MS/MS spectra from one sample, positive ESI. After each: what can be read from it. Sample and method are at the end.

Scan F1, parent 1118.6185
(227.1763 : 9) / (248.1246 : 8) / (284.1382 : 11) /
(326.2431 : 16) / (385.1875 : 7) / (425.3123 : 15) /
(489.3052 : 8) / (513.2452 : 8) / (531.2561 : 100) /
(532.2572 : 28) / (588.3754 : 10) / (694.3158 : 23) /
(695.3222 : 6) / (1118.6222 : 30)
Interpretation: Tentative composition C56H84N11O13+. Some main peaks are unassigned, so the spectrum may be mixed. It comes off at 321 s.

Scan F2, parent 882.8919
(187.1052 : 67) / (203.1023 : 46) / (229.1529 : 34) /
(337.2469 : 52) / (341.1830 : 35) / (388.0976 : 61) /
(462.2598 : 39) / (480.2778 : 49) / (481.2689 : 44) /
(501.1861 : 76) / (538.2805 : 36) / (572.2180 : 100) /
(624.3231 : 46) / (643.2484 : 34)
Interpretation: No confident formula. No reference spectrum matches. It comes off at 310 s.

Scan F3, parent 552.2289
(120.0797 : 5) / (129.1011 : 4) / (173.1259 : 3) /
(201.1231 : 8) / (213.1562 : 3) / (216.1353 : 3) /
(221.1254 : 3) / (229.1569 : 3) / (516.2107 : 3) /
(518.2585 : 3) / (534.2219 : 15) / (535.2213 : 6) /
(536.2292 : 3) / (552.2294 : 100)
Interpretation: Tentative composition C24H34N5O10+. The call may need more than this one scan. It comes off at 318 s.

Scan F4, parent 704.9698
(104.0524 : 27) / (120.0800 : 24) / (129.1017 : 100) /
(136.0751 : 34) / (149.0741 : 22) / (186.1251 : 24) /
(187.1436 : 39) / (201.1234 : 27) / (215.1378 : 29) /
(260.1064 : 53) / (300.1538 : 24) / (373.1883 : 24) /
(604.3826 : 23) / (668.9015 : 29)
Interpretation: No confident formula. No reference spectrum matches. It comes off at 325 s.

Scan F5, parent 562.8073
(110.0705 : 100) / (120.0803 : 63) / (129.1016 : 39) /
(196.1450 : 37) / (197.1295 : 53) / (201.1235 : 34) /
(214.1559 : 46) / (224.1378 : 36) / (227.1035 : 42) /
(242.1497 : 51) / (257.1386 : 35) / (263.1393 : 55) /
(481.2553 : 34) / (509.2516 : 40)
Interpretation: Low-mass fragments fit 110.0705 C5H8N3+. No confident formula. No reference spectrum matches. It comes off at 294 s.

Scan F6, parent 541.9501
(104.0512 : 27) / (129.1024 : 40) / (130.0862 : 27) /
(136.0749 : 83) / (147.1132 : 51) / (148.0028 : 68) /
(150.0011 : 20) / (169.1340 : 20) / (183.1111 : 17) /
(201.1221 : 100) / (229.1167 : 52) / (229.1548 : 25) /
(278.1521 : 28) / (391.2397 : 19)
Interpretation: Low-mass fragments fit 169.1340 C9H17N2O+. No confident formula. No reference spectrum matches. It comes off at 299 s.

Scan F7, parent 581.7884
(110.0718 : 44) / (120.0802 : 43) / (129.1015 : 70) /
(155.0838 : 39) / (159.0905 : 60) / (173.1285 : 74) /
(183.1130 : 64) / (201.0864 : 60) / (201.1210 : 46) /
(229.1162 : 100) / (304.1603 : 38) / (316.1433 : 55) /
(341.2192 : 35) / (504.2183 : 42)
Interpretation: Low-mass fragments fit 159.0905 C10H11N2+. No confident formula. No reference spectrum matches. It comes off at 320 s.

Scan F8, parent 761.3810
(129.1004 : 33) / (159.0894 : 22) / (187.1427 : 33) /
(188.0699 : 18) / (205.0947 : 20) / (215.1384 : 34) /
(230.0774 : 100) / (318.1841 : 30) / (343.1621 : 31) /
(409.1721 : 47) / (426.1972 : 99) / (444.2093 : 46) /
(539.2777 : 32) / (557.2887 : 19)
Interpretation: Tentative composition C35H53N8O11+. (p = 0.53). It comes off at 297 s.
Ranked candidates for C35H52N8O11 [M+H]+: CC(C)CC(NC(=O)C(N)CCC(=O)O)C(=O)NC(CC(=O)O)C(=O)NC(CCCCN)C(=O)NC(Cc1c[nH]c2ccccc12)C(=O)NC(C)C(=O)O 0.08; CCC(C)C(NC(=O)C(NC(=O)C(CC(=O)O)NC(=O)C(N)CC(N)=O)C(C)O)C(=O)NC(Cc1c[nH]c2ccccc12)C(=O)NC(CC(C)C)C(=O)O (in silico) 0.05; other 0.87
Annotated peaks: 187.1427: C9H19N2O2+; 188.0699: C11H10NO2+; 215.1384: C10H19N2O3+; 318.1841: C22H24NO+

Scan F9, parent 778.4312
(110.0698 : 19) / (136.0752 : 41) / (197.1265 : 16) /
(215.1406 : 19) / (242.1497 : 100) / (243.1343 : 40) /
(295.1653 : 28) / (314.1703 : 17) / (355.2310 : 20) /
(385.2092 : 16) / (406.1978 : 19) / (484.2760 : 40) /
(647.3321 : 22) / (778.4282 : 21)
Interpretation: Likely formula C37H59N7O11 ([M+H]+, ion C37H60N7O11+). (p = 0.87). It comes off at 294 s.
Annotated peaks: 136.0752: C8H10NO+; 197.1265: C8H15N5O+•; 215.1406: C13H17N3+•; 242.1497: C11H20N3O3+; 778.4282: C37H60N7O11+ (precursor)

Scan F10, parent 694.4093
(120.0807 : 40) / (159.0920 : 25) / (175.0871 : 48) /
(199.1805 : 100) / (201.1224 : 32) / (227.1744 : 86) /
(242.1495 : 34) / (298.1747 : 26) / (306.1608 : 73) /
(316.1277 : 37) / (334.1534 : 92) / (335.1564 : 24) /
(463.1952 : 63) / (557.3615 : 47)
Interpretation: No confident formula. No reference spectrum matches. It comes off at 319 s.

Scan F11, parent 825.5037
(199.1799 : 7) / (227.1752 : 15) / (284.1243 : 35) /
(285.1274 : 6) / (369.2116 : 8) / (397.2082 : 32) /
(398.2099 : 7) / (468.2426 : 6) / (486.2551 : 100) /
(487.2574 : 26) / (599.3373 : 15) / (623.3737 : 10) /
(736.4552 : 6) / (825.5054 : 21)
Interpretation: Tentative composition C39H69N8O11+. (p = 0.76). It comes off at 297 s.
Annotated peaks: 199.1799: C11H23N2O+; 227.1752: C12H23N2O2+; 486.2551: C21H36N5O8+; 736.4552: C36H62N7O9+ (C3H7NO2 lost); 825.5054: C39H69N8O11+ (precursor)

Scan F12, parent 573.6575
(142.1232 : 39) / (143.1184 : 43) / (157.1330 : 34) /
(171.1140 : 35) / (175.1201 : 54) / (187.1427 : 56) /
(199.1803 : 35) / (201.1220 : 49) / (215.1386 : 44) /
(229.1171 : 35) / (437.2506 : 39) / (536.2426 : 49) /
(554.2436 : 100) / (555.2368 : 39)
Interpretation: Low-mass fragments fit 143.1184 C7H15N2O+, 142.1232 C8H16NO+. No confident formula. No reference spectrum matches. It comes off at 310 s.

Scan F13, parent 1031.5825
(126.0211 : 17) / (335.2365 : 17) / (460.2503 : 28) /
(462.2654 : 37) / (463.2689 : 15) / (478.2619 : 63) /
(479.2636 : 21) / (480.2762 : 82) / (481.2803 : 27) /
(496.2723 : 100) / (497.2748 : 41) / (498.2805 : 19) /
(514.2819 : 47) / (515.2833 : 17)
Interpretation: Tentative composition C52H91N2O14S2+. (p = 0.69). It comes off at 313 s.
Annotated peaks: 126.0211: C2H8NO3S+

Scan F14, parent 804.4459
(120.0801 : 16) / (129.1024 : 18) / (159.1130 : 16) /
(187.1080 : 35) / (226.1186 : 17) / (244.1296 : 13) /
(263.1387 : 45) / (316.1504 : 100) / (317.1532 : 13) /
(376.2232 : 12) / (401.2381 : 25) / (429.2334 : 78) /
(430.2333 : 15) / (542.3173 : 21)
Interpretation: No confident formula. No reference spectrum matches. It comes off at 320 s.

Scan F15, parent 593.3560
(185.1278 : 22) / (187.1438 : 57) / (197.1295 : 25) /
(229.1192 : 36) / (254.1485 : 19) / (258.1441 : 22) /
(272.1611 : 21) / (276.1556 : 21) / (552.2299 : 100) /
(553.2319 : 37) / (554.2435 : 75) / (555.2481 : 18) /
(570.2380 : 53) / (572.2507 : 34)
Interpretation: No confident formula. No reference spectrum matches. It comes off at 314 s.

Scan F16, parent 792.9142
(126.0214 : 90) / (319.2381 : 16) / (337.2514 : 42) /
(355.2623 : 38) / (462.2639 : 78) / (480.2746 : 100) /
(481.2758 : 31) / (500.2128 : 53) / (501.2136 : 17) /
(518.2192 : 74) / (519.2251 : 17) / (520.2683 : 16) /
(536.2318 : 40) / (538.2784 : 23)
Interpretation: No confident formula. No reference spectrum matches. It comes off at 306 s.

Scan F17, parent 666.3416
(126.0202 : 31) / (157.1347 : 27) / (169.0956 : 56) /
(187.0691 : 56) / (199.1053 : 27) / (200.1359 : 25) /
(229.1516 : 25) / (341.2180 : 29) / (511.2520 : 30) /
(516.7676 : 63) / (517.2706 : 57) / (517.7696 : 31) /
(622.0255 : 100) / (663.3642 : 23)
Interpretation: No confident formula. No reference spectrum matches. It comes off at 310 s.

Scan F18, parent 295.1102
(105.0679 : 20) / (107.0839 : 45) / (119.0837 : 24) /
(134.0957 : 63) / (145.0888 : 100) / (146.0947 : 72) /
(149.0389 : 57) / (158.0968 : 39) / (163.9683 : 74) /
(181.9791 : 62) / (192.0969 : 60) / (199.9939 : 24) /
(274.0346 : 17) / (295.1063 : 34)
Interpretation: Tentative composition C14H19N2O3S+. This scan alone may not settle the call. It comes off at 319 s.

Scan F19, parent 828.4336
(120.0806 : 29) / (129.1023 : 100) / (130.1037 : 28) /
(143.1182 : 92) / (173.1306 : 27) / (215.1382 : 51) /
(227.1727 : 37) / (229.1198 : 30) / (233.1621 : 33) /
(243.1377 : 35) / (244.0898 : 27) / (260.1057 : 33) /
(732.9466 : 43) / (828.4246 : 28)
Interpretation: Low-mass fragments fit 143.1182 C7H15N2O+. No confident formula. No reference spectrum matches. It comes off at 326 s.

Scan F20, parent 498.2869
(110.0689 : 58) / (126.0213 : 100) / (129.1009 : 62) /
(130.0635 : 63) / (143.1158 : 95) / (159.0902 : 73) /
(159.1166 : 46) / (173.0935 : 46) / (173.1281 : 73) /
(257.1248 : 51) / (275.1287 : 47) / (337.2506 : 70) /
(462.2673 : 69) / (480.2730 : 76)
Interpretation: Tentative composition C26H44NO6S+. It comes off at 302 s.

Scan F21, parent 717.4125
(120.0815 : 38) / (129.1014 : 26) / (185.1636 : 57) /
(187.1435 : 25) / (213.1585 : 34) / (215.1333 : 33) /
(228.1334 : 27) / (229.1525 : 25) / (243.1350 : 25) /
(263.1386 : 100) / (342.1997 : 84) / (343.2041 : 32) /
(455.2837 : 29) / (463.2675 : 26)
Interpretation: No confident formula. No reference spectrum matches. It comes off at 312 s.

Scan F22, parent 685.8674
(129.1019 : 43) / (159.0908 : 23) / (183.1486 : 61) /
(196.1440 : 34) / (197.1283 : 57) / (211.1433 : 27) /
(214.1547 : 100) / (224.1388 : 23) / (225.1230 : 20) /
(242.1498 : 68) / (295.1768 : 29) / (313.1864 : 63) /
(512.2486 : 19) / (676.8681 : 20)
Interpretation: Low-mass fragments fit 159.0908 C10H11N2+. No confident formula. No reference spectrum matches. It comes off at 295 s.

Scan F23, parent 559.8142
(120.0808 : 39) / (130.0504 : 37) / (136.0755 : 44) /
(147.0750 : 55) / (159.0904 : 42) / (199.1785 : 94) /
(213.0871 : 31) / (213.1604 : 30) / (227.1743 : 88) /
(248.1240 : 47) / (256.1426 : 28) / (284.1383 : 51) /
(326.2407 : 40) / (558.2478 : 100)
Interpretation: Low-mass fragments fit 130.0504 C5H8NO3+. No confident formula. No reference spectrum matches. It comes off at 323 s.

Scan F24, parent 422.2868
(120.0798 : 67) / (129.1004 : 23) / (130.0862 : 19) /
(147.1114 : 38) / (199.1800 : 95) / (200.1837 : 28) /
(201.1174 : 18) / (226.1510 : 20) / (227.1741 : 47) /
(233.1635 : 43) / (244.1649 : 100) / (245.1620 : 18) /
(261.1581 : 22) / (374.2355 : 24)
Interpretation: Low-mass fragments fit 130.0862 C6H12NO2+. No confident formula. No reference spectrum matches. It comes off at 308 s.

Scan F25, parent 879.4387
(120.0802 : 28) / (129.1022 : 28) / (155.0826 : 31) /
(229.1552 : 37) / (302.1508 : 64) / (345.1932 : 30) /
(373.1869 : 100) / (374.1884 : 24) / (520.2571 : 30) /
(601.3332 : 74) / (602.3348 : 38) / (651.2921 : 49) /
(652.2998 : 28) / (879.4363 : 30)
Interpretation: No confident formula. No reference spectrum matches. It comes off at 323 s.

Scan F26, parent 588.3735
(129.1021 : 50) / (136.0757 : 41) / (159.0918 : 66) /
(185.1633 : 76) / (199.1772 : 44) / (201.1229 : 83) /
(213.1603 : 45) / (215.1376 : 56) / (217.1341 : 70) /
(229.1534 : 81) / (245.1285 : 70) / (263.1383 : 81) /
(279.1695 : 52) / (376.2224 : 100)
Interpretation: Tentative composition C31H50N5O6+. (p = 0.53). It comes off at 323 s.
Annotated peaks: 136.0757: C8H10NO+; 159.0918: C10H11N2+; 201.1229: C9H17N2O3+; 213.1603: C11H21N2O2+; 215.1376: C10H19N2O3+; 217.1341: C13H17N2O+; 229.1534: C11H21N2O3+; 245.1285: C14H17N2O2+; 263.1383: C14H19N2O3+; 279.1695: C15H23N2O3+; 376.2224: C20H30N3O4+

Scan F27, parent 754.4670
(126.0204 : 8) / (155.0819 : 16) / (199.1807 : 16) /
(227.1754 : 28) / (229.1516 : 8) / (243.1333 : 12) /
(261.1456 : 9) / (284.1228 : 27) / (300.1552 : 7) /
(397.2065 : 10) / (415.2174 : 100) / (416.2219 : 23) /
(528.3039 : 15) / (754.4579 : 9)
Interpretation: Tentative composition C36H64N7O10+. (p = 0.69). It comes off at 311 s.
Annotated peaks: 155.0819: C7H11N2O2+; 199.1807: C11H23N2O+; 227.1754: C12H23N2O2+; 284.1228: C12H18N3O5+; 415.2174: C18H31N4O7+; 528.3039: C24H42N5O8+

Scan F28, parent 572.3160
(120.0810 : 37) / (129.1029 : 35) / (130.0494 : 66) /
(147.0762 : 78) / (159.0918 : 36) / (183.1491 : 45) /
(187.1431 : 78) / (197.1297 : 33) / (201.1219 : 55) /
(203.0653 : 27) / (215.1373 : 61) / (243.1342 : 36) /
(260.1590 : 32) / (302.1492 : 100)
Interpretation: Low-mass fragments fit 130.0494 C5H8NO3+. Formula candidates: C27H46N3O10+ (score 0.10, explains 88%). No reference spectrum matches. It comes off at 296 s.

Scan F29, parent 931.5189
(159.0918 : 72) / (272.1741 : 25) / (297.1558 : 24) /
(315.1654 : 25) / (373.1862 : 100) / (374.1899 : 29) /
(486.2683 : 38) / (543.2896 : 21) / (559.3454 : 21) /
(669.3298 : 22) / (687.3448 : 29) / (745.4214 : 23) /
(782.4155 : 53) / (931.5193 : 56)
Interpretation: [M+H]+ of C44H70N10O12; a weak lead is CC(C)CC(NC(=O)C(CC(C)C)NC(=O)C(CO)NC(=O)CNC(=O)CNC(=O)C(CC(C)C)NC(=O)C(Cc1c[nH]c2ccccc12)NC(=O)C(NC(=O)C(N)CO)C(C)C)C(=O)O or something close to it. Likely class: Polypeptides. (p = 0.50). It comes off at 325 s.
Annotated peaks: 159.0918: C10H11N2+; 272.1741: C16H22N3O+; 931.5193: C44H71N10O12+ (precursor)

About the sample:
Source: Mus musculus
Mass spectrometer: maXis
Study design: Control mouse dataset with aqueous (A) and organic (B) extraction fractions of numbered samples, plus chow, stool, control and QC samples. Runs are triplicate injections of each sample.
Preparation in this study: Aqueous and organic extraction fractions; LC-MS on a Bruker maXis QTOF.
Sample metadata: extract: aqueous
Study: Mouse dataset
Tags: Mouse
